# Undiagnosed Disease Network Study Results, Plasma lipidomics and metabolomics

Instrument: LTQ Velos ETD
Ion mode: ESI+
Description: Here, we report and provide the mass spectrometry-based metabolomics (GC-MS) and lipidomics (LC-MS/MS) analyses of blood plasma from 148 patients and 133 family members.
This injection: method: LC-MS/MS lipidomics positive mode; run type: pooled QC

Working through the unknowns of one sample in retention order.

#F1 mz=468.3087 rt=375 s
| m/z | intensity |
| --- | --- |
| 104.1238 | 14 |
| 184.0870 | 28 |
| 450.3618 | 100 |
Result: The ion is C22H47NO7P+. A better scan would help confirm this. Some main peaks are unassigned, so the spectrum may be mixed.

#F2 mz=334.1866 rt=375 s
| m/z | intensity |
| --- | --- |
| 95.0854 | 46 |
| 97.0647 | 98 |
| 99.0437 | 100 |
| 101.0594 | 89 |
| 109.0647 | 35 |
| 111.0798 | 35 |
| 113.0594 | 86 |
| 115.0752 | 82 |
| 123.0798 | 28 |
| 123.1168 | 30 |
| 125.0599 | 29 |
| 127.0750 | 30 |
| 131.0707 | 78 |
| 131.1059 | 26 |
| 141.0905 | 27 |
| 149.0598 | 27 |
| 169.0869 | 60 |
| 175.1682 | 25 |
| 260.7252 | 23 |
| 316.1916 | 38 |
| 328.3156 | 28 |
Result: Likely formula C15H24O7 ([M+NH4]+, ion C15H28NO7+). A better scan would help confirm this. (p = 0.70).
Peaks: 95.0854 = C7H11+; 97.0647 = C6H9O+; 99.0437 = C5H7O2+; 101.0594 = C5H9O2+; 109.0647 = C7H9O+; 111.0798 = C7H11O+; 113.0594 = C6H9O2+; 115.0752 = C6H11O2+; 123.0798 = C8H11O+; 123.1168 = C9H15+; 125.0599 = C7H9O2+; 127.0750 = C7H11O2+; 131.0707 = C6H11O3+; 131.1059 = C7H15O2+; 141.0905 = C8H13O2+ (loss of C7H15NO5); 149.0598 = C9H9O2+ (loss of C6H19NO5); 169.0869 = C9H13O3+ (loss of C6H15NO4)

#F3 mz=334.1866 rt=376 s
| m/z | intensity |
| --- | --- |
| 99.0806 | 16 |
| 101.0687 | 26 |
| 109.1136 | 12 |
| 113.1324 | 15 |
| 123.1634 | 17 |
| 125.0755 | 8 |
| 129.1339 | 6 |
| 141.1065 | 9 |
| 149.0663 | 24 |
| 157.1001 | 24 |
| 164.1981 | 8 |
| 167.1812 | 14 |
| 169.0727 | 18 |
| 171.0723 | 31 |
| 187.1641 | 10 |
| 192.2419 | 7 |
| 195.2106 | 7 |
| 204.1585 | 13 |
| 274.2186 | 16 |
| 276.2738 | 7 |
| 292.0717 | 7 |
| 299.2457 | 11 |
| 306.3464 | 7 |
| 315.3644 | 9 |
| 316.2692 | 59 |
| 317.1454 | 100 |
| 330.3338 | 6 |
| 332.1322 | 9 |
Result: Tentative composition C15H28NO7+. A better scan would help confirm this.

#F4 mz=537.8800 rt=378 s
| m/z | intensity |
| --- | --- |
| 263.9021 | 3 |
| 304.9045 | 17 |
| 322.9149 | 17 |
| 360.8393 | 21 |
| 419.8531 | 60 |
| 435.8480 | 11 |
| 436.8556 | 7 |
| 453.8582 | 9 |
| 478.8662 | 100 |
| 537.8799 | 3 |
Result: Reads as inorganic or metal-containing ion. (p = 0.80)

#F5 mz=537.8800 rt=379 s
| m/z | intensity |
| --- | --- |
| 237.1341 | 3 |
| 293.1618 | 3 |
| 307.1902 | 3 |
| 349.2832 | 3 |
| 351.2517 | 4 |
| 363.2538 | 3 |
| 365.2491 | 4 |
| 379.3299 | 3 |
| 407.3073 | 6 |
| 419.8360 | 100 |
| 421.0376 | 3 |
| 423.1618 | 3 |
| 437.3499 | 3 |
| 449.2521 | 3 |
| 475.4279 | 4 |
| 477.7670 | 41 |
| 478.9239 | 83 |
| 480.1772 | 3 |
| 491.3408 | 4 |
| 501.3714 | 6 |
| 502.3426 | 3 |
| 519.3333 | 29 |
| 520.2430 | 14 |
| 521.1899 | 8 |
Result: Reads as inorganic or metal-containing ion. A better scan would help confirm this. (p = 0.78)

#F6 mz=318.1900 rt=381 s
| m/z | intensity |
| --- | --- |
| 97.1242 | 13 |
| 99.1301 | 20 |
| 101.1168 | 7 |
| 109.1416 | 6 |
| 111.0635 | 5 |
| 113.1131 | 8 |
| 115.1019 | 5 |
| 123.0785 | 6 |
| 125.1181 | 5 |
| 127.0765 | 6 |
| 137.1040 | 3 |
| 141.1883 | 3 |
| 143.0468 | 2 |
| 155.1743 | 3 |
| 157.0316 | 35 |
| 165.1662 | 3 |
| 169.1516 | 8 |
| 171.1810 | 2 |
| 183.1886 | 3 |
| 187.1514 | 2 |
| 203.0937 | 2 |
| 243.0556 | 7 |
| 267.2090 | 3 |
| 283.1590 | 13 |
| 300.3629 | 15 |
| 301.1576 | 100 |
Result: The ion is C15H28NO6+. A better scan would help confirm this. Some main peaks are unassigned, so the spectrum may be mixed.

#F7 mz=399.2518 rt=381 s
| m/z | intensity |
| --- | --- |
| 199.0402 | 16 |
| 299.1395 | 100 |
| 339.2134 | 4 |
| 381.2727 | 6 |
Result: The ion is C18H40O7P+. A better scan would help confirm this. Some main peaks are unassigned, so the spectrum may be mixed.

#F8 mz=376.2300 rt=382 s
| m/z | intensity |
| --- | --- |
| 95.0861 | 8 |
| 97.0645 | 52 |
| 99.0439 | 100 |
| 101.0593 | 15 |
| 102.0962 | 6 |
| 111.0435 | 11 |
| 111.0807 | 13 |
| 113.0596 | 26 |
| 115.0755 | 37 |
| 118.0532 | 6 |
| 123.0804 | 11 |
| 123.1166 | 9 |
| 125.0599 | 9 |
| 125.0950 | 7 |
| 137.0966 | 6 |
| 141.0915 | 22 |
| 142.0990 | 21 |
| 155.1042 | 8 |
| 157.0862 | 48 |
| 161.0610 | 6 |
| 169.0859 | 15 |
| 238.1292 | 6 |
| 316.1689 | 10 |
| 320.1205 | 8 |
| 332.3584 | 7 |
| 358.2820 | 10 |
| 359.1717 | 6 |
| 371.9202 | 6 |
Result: Formula candidates: C16H35NNaO7+, score 0.69. The first would be C16H35NO7 as [M+Na]+. Assuming C16H35NNaO7+: peaks explained: 238.1292 C9H20NO6+, 169.0859 C9H13O3+, 157.0862 C8H13O3+, 155.1042 C7H16NaO2+, 141.0915 C8H13O2+, 137.0966 C9H13O+, 125.0599 C7H9O2+, 123.1166 C9H15+, 123.0804 C8H11O+, 115.0755 C6H11O2+, 113.0596 C6H9O2+, 111.0807 C7H11O+, 111.0435 C6H7O2+, 101.0593 C5H9O2+, 99.0439 C5H7O2+, 97.0645 C6H9O+, 95.0861 C7H11+.
